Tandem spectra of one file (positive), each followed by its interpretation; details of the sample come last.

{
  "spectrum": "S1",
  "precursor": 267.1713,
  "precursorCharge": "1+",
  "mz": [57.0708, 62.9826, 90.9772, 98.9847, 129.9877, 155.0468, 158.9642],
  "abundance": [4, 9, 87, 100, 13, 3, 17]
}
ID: Tentative composition C12H28O4P+. This scan alone may not settle the call. Much of the strong signal is not assigned to this ion. Observed at 710 s.

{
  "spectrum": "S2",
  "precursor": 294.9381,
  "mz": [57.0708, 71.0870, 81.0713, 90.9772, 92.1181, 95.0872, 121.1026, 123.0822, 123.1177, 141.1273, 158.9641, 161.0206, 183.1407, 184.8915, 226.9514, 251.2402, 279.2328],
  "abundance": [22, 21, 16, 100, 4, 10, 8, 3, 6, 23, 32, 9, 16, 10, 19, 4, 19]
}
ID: Small ions: 81.0713 C6H9+, 71.0870 C5H11+, 57.0708 C4H9+. Formula: undetermined. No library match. Observed at 711 s.

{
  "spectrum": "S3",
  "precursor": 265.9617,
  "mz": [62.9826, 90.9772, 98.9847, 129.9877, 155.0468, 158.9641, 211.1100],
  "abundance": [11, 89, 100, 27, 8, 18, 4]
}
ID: Likely inorganic or metal-containing ion. Observed at 711 s.

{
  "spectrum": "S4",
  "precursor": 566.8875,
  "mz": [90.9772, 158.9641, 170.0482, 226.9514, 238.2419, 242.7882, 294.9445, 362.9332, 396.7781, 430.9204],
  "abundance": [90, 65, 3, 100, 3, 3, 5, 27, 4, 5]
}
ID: Likely inorganic or metal-containing ion. Observed at 711 s.

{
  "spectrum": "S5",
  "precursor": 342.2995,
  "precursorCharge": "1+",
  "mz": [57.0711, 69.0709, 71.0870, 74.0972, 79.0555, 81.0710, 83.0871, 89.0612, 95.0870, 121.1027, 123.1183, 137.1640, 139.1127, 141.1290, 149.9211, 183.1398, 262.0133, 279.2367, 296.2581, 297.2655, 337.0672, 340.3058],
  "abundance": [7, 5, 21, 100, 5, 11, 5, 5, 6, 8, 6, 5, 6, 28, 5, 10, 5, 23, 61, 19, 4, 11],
  "ion": ["C4H9+", "C5H9+", "C5H11+", "C4H12N+", "C6H7+", "C6H9+", "C6H11+", "", "C7H11+", "C9H13+", "C9H15+", "", "C9H15O+", "C9H17O+", "", "C11H19O2+ (loss of C9H21NO)", "", "", "C18H34NO2+ (loss of C2H6O)", "", "", ""]
}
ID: Likely formula C20H39NO3 ([M+H]+, ion C20H40NO3+). Observed at 711 s.

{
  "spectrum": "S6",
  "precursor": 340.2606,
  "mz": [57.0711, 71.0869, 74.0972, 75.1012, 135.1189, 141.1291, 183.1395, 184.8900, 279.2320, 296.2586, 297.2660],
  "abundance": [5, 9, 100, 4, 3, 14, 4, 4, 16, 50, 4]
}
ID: Small ions: 141.1291 C9H17O+, 74.0972 C4H12N+, 71.0869 C5H11+, 57.0711 C4H9+. Ranked ion formulas (unconfirmed): C18H34N3O3+ (score 0.17, explains 86%). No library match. Observed at 711 s.

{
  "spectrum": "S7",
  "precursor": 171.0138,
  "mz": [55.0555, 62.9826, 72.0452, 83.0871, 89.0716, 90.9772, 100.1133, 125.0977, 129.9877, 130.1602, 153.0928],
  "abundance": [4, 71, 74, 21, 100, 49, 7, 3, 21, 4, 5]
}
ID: Formula: undetermined. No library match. Observed at 712 s.

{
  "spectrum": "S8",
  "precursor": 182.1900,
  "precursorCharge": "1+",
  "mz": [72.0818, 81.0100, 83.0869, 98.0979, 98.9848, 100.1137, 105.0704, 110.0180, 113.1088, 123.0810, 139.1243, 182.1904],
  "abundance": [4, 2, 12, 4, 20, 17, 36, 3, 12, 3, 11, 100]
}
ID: Tentative composition C12H24N+. Observed at 712 s.

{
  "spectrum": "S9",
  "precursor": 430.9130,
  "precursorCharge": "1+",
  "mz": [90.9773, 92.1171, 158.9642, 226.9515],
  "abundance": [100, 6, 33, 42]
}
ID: Likely inorganic or metal-containing ion. Observed at 712 s.

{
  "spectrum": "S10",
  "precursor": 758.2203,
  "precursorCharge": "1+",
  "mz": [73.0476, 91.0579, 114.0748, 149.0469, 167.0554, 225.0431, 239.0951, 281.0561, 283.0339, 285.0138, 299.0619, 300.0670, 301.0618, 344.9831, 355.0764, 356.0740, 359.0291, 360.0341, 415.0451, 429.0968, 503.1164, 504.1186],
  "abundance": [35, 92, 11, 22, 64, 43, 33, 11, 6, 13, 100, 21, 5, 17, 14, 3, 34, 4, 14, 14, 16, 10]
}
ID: Likely siloxane background ion. Observed at 712 s.

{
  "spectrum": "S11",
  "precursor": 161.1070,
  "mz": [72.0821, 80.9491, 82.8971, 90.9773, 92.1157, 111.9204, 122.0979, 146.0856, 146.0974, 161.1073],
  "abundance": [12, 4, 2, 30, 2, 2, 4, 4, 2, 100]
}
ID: Tentative composition C10H13N2+. Observed at 713 s.

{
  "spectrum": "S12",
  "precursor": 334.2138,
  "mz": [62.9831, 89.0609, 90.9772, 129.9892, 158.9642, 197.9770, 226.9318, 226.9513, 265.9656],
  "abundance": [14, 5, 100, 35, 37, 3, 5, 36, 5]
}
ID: Tentative composition C18H33KNO2+. Another ion of the same compound would help confirm this. Much of the strong signal is not assigned to this ion. Observed at 713 s.

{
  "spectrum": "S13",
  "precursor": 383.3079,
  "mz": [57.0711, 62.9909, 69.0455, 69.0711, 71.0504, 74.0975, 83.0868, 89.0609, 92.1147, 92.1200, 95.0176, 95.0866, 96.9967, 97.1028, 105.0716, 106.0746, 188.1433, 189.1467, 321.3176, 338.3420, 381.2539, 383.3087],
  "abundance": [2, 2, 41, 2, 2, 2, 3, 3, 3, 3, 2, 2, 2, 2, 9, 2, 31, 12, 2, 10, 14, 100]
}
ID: Small ions: 89.0609 C4H9O2+, 83.0868 C6H11+, 69.0455 C3H5N2+. Formula: undetermined. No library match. Observed at 714 s.

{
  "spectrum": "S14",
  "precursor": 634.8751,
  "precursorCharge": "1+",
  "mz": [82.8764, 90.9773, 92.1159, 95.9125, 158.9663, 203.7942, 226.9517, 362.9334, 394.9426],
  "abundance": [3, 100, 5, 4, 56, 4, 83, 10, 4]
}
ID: Likely inorganic or metal-containing ion. Observed at 714 s.

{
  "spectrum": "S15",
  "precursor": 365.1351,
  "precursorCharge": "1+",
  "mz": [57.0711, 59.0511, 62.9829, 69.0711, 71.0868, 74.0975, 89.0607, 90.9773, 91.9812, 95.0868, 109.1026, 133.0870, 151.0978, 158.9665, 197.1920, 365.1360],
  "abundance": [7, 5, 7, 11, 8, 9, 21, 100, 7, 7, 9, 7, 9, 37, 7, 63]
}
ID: Small ions: 109.1026 C8H13+, 95.0868 C7H11+, 89.0607 C4H9O2+, 74.0975 C4H12N+, 71.0868 C5H11+, 69.0711 C5H9+, 57.0711 C4H9+. Often a marker: 89.0607 (polyethylene glycol unit); isomers are possible. Formula: undetermined. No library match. Observed at 715 s.

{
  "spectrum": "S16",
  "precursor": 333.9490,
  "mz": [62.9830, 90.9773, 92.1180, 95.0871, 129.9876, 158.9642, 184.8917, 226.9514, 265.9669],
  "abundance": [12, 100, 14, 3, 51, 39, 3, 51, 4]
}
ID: Likely inorganic or metal-containing ion. Observed at 716 s.

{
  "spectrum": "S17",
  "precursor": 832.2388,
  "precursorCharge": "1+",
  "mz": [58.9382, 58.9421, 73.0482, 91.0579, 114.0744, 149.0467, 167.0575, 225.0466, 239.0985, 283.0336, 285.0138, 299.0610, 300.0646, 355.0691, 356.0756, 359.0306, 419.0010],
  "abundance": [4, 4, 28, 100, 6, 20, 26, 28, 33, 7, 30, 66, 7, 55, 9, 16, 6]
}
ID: Likely siloxane background ion. Observed at 716 s.

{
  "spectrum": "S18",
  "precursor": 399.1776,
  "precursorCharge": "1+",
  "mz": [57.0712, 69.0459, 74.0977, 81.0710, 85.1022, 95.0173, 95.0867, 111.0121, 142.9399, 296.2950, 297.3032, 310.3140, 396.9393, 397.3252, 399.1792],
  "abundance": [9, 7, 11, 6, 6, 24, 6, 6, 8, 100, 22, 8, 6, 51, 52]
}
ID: Small ions: 95.0867 C7H11+, 85.1022 C6H13+, 81.0710 C6H9+, 74.0977 C4H12N+, 69.0459 C3H5N2+, 57.0712 C4H9+. Formula: undetermined. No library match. Observed at 717 s.

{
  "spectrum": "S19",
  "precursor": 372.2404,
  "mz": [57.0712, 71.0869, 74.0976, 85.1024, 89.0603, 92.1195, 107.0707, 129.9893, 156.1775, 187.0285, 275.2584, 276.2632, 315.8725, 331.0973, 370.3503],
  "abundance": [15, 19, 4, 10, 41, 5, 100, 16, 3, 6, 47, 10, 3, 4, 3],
  "ion": ["C4H9+", "C5H11+", "", "C6H13+", "C4H9O2+", "", "C4H11O3+", "", "", "C4H11O6S+ (loss of C12H27N)", "C16H35O3+ (loss of H3NO3S)", "", "", "", ""]
}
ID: [M+NH4]+ of C16H34O6S; a weak lead is 2-(2-dodecoxyethoxy)ethyl hydrogen sulfate, CCCCCCCCCCCCOCCOCCOS(=O)(=O)O or something close to it. Class: Organic sulfuric acids and derivatives. Observed at 717 s.
Structure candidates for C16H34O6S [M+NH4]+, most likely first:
0.63 2-(2-dodecoxyethoxy)ethyl hydrogen sulfate, CCCCCCCCCCCCOCCOCCOS(=O)(=O)O
0.37 none of these

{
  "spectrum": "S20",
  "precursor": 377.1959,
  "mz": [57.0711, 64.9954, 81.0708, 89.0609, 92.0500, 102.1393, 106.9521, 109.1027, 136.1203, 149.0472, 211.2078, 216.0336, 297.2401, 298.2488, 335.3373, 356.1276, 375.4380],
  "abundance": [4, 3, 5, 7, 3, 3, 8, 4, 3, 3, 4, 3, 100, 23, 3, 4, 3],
  "ion": ["", "", "C6H9+", "C4H9O2+", "", "", "", "", "", "", "C14H27O+ (loss of C2H7NaO5S)", "", "C16H34NaO3+ (loss of SO3)", "", "", "", ""]
}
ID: Likely formula C16H34O6S ([M+Na]+, ion C16H34NaO6S+). This scan alone may not settle the call. Observed at 718 s.
Structure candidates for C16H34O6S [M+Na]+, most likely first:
0.38 2-(2-dodecoxyethoxy)ethyl hydrogen sulfate, CCCCCCCCCCCCOCCOCCOS(=O)(=O)O
0.62 none of these

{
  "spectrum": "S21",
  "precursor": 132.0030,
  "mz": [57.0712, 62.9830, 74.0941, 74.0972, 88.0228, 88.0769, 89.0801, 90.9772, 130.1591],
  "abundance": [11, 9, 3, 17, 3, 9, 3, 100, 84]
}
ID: Formula: undetermined. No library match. Observed at 718 s.

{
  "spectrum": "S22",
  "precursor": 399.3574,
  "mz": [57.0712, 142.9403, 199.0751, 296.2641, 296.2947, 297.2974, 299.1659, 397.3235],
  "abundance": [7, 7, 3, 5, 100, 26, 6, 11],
  "ion": ["C4H9+", "", "", "", "C19H38NO+ (loss of C4H9NO2)", "", "", ""]
}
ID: [M+H]+ of C23H46N2O3; a weak lead is pendecamaine, CCCCCCCCCCCCCCCC(=O)NCCC[N+](C)(C)CC(=O)[O-] or something close to it. Observed at 718 s.
Structure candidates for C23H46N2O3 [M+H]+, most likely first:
0.68 pendecamaine, CCCCCCCCCCCCCCCC(=O)NCCC[N+](C)(C)CC(=O)[O-]
0.32 none of these

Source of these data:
Source given for the study: Law enforcement seizures, Powder
Material: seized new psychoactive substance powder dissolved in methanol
Extract: methanol
Dataset: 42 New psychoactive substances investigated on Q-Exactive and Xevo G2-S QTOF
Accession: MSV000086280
